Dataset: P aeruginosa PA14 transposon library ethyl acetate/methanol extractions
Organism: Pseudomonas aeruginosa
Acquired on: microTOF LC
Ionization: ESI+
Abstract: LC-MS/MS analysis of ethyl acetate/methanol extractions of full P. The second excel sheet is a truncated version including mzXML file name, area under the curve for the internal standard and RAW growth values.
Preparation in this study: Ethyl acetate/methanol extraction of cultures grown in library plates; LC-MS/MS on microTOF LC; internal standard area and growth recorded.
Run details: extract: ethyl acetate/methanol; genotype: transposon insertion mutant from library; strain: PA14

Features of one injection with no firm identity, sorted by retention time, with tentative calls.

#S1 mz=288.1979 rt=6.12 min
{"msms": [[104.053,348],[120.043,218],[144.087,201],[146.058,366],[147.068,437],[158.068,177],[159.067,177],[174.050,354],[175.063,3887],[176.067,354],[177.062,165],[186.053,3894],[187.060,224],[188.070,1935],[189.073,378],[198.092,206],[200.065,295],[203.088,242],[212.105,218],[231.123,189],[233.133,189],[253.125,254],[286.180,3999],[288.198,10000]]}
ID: Likely calcium adduct ion: CaC17H30N+. Estimated probability 0.56.

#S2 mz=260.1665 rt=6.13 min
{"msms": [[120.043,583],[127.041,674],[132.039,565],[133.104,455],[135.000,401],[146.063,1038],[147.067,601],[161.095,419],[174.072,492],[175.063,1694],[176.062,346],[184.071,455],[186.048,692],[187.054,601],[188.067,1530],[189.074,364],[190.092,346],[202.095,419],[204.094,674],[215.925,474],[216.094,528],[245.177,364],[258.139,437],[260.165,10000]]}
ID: Tentatively 2-heptyl-3-hydroxy-4(1H)-Quinolone, CCCCCCCc1nc2ccccc2c(O)c1O (C16H21NO2, [M+H]+).

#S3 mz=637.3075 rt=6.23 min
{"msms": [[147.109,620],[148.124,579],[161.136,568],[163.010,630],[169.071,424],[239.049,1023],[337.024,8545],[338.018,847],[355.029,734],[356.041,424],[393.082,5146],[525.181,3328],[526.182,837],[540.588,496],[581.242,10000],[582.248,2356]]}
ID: Best ion formula, uncertain: C33H51O8P2+. Estimated probability 0.58.
Possible structures for C33H50O8P2 [M+H]+ (probability): CC(C)(C)c1ccc(OP2(=O)OCC3(CO2)COP(=O)(Oc2ccc(C(C)(C)C)cc2C(C)(C)C)OC3)c(C(C)(C)C)c1: 0.47 | other: 0.53
Peaks: 393.082 C15H23O8P2+ | 525.181 C25H35O8P2+ (C8H16 lost) | 581.242 C29H43O8P2+ (C4H8 lost)

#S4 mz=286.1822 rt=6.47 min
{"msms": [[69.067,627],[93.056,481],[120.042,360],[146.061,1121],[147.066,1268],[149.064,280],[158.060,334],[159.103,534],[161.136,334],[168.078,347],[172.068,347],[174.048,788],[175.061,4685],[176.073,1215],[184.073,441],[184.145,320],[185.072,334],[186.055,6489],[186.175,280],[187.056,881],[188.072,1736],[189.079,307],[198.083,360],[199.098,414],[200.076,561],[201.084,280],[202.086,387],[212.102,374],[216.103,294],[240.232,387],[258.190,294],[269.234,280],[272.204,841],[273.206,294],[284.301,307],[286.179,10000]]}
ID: Best ion formula, uncertain: C18H24NO2+.

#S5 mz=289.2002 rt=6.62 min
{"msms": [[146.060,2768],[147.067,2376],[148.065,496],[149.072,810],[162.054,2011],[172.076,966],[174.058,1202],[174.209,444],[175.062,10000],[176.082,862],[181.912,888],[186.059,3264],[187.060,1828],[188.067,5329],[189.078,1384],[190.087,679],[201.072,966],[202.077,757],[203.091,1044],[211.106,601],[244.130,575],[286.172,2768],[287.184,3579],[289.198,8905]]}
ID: Best ion formula, uncertain: C18H26NO2+. The selected precursor is its M+1 isotope peak.

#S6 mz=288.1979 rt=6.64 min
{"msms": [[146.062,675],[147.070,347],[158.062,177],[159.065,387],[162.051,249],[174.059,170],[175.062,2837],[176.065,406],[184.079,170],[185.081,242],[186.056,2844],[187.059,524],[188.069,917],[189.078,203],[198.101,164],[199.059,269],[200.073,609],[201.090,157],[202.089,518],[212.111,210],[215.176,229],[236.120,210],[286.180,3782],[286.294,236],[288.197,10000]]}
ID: Likely calcium adduct ion: CaC17H30N+. Estimated probability 0.56.

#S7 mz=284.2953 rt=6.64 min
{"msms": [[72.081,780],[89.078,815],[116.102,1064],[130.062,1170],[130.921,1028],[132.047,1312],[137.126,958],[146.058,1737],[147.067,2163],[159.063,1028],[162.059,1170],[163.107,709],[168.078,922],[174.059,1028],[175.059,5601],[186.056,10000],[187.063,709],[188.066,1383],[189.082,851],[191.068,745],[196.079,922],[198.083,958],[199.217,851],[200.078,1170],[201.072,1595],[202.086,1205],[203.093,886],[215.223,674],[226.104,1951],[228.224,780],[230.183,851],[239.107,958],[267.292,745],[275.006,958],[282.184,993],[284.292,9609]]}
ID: Best ion formula, uncertain: C18H38NO+. Some main peaks are unassigned, so the spectrum may be mixed.

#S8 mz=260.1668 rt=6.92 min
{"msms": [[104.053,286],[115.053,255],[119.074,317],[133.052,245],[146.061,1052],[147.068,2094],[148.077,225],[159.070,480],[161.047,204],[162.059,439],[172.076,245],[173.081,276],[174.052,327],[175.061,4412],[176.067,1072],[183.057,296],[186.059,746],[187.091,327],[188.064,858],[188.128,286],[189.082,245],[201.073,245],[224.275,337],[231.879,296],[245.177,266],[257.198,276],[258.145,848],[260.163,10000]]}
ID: Tentatively 2-heptyl-3-hydroxy-4(1H)-Quinolone, CCCCCCCc1nc2ccccc2c(O)c1O (C16H21NO2, [M+H]+). Estimated probability 0.65.
Possible structures for C16H21NO2 [M+H]+ (probability): 2-heptyl-3-hydroxy-4(1H)-Quinolone, CCCCCCCc1nc2ccccc2c(O)c1O: 0.65 | other: 0.35
Peaks: 115.053 C9H7+ (C7H15NO2 lost) | 146.061 C9H8NO+ (C7H14O lost) | 148.077 C9H10NO+ (C7H12O lost) | 172.076 C11H10NO+ (C5H12O lost) | 260.163 precursor

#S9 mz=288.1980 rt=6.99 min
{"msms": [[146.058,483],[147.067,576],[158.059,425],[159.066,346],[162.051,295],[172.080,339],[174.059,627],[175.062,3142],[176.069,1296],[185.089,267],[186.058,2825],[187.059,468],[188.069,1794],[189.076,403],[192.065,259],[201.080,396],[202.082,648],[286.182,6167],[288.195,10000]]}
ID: Likely calcium adduct ion: CaC17H30N+. Estimated probability 0.56.

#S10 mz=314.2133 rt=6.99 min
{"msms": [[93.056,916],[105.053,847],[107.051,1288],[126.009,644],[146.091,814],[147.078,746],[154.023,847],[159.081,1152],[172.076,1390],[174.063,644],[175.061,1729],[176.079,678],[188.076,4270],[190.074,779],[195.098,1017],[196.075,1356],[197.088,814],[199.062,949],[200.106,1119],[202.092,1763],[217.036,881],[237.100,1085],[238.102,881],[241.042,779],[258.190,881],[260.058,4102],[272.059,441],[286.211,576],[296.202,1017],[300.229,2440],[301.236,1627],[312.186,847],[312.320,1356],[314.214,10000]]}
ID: Best ion formula, uncertain: C20H28NO2+. This scan alone may not settle the call. Some main peaks are unassigned, so the spectrum may be mixed.

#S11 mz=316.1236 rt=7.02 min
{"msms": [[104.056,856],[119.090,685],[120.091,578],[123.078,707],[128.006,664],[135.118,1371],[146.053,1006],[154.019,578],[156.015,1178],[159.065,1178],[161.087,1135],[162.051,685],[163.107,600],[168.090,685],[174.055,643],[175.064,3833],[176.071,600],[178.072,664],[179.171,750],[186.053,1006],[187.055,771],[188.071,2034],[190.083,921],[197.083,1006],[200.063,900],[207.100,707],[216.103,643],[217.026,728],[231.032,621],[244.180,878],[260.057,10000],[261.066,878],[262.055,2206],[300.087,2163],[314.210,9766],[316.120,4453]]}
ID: Tentatively Bumetrizole, Cc1cc(-n2nc3ccc(Cl)cc3n2)c(O)c(C(C)(C)C)c1 (C17H18ClN3O, [M+H]+). Estimated probability 0.58.
Possible structures for C17H18ClN3O [M+H]+ (probability): Bumetrizole, Cc1cc(-n2nc3ccc(Cl)cc3n2)c(O)c(C(C)(C)C)c1: 0.58 | other: 0.42
Peaks: 135.118 C10H15+ (C7H4ClN3O lost) | 175.064 C7H12ClN2O+ (C10H7N lost) | 178.072 C6H13ClN3O+ (C11H6 lost) | 197.083 C10H14ClN2+ (C7H5NO lost) | 231.032 C12H8ClN2O+ (C5H11N lost) | 260.057 C13H11ClN3O+ (C4H8 lost) | 300.087 C16H15ClN3O+ (CH4 lost) | 316.120 precursor

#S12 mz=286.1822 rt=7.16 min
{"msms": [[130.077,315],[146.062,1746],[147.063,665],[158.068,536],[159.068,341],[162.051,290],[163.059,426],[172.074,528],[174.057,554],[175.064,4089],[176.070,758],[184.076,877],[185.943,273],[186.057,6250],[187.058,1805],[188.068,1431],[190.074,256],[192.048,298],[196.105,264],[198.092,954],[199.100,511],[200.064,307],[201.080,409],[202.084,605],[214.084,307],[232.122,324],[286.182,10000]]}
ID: Best ion formula, uncertain: C18H24NO2+. Class: Quinolines and derivatives. Estimated probability 0.61.
Possible structures for C18H23NO2 [M+H]+ (probability): CCCCCC=CCc1c(C)c(O)c2ccccc2[n+]1[O-]: 0.17 | 1-hydroxy-2-(non-1-en-1-yl)quinolin-4-one, CCCCCCCC=Cc1cc(=O)c2ccccc2n1O: 0.08 | 1-hydroxy-2-[(E)-non-2-enyl]quinolin-4-one, CCCCCCC=CCc1cc(=O)c2ccccc2n1O: 0.06 | other: 0.69
Peaks: 146.062 C9H8NO+ (C9H16O lost) | 172.074 C11H10NO+ (C7H14O lost) | 174.057 C10H8NO2+ (C8H16 lost) | 184.076 C12H10NO+ (C6H14O lost) | 186.057 C11H8NO2+ (C7H16 lost) | 198.092 C13H12NO+ (C5H12O lost) | 202.084 C12H12NO2+ (C6H12 lost) | 214.084 C13H12NO2+ (C5H12 lost) | 286.182 precursor

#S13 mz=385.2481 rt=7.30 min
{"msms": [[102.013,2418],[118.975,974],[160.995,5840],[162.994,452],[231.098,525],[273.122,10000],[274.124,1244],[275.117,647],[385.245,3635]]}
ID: Likely formula C19H36N4S2 ([M+H]+, ion C19H37N4S2+). Estimated probability 0.71.
Possible structures for C19H36N4S2 [M+H]+ (probability): 6-(dioctylamino)-1H-1,3,5-triazine-2,4-dithione, CCCCCCCCN(CCCCCCCC)c1nc(=S)[nH]c(=S)[nH]1: 0.10 | 6-[bis(2-ethylhexyl)amino]-1H-1,3,5-triazine-2,4-dithione, CCCCC(CC)CN(CC(CC)CCCC)c1nc(=S)[nH]c(=S)[nH]1: 0.06 | other: 0.84
Peaks: 118.975 C2H3N2S2+ | 231.098 C10H19N2S2+ (C9H18N2 lost) | 273.122 C11H21N4S2+ (C8H16 lost) | 385.245 precursor

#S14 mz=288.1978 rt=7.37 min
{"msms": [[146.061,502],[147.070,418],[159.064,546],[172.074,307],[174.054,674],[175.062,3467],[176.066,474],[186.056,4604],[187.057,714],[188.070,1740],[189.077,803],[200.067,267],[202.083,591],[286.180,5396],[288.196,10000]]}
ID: Likely calcium adduct ion: CaC17H30N+. Estimated probability 0.56.

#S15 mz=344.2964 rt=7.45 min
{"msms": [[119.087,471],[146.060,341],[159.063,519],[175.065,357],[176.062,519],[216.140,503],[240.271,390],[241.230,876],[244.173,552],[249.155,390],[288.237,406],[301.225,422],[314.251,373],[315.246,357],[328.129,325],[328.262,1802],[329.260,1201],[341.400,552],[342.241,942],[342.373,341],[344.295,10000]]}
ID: Best ion formula, uncertain: C23H38NO+. This scan alone may not settle the call.
